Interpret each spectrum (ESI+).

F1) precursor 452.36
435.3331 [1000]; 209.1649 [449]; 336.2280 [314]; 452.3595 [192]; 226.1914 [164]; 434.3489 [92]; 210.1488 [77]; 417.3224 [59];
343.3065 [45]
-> Formula: undetermined. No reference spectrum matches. Retention 2838 s.

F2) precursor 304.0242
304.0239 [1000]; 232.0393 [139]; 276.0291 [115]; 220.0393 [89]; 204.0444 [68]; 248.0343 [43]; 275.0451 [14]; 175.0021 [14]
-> Reads as metal adduct ion. Retention 2784 s.

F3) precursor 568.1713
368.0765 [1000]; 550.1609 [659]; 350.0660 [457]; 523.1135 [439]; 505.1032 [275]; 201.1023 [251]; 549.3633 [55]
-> Formula: undetermined. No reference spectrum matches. Retention 2893 s.

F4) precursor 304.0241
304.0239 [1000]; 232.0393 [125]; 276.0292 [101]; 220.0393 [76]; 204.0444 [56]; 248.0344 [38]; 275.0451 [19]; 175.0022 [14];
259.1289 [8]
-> Reads as metal adduct ion. Retention 2983 s.

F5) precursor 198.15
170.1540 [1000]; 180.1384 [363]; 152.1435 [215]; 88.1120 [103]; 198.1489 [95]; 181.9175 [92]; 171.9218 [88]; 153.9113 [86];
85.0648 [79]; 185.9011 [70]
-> Formula: undetermined. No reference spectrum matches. Retention 2660 s.

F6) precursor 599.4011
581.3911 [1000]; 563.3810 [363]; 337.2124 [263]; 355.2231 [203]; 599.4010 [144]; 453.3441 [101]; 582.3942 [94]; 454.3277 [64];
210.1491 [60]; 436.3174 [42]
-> Formula: undetermined. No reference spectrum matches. Retention 2754 s.

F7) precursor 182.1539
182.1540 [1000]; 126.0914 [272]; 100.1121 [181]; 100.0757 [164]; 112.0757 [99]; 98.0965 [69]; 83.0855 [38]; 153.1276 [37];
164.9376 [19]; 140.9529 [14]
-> Formula: undetermined. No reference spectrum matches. Retention 2805 s.

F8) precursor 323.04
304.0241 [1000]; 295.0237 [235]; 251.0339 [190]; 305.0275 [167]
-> Formula: undetermined. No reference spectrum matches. Retention 2777 s.

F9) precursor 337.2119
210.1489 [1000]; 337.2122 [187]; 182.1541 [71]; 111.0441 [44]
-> Formula: undetermined. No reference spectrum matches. Retention 2769 s.

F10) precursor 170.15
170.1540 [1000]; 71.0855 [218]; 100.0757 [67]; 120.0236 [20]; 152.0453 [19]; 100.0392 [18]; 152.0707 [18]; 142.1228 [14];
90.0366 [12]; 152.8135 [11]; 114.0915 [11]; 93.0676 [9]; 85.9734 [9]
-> Formula: undetermined. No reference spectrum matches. Retention 2929 s.

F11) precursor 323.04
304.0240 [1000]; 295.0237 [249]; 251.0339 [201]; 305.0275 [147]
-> Formula: undetermined. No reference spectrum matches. Retention 2636 s.

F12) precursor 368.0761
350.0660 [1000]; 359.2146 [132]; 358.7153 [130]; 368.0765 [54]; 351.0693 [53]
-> Formula: undetermined. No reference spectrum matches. Retention 2873 s.

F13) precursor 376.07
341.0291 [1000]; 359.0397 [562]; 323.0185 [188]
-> Formula: undetermined. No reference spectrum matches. Retention 2884 s.

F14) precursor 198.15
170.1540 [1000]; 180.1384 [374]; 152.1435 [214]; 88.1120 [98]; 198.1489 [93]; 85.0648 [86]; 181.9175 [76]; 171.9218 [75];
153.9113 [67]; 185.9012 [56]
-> Formula: undetermined. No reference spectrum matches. Retention 2710 s.

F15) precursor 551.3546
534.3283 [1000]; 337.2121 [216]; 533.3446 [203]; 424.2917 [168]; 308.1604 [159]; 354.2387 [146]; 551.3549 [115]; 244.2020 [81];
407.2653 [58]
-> Formula: undetermined. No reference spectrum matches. Retention 2652 s.

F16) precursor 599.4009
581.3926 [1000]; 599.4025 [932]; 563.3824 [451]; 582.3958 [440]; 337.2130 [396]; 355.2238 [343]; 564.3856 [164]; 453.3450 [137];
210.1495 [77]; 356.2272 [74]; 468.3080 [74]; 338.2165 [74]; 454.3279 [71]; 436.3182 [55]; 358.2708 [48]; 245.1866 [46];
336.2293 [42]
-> Formula: undetermined. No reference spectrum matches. Retention 2834 s.

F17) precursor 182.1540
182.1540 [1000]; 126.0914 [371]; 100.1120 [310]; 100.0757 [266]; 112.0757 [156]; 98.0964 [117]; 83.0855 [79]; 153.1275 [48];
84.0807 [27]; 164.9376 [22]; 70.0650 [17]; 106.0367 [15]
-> Formula: undetermined. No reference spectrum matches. Retention 2766 s.

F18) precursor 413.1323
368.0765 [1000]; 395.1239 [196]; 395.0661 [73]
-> Formula: undetermined. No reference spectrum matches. Retention 2646 s.

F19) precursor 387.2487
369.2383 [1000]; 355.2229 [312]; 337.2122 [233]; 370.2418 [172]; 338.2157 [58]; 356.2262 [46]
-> Formula: undetermined. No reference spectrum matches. Retention 2919 s.

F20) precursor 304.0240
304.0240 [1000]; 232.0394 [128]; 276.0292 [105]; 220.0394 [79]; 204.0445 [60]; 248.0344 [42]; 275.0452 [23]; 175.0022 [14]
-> Reads as metal adduct ion. Retention 2633 s.

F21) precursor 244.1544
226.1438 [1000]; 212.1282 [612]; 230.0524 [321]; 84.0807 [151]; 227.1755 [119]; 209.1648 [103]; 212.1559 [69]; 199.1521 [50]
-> Formula: undetermined. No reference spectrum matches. Retention 2773 s.

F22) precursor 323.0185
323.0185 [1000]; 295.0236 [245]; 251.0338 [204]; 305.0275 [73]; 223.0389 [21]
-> Formula: undetermined. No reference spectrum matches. Retention 2970 s.

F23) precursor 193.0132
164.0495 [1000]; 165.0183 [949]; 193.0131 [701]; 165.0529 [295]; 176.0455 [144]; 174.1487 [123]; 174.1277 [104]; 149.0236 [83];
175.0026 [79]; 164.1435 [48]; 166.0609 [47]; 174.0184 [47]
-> Formula: undetermined. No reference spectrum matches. Retention 2713 s.

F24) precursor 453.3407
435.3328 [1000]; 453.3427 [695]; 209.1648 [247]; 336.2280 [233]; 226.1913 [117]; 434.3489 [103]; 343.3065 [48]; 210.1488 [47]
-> Formula: undetermined. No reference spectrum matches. Retention 2855 s.

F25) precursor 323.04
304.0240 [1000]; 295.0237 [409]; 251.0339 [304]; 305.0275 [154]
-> Formula: undetermined. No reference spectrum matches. Retention 2962 s.

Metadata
Source given for the study: environmental samples
Instrument: LTQ Orbitrap Velos Pro
Microcosm type: abiotic
Setting: East Elk stream
Treatment: DBNPA biocide
Material: stream water
Health: hydraulic fracturing unimpacted
Time: day 14
Dataset: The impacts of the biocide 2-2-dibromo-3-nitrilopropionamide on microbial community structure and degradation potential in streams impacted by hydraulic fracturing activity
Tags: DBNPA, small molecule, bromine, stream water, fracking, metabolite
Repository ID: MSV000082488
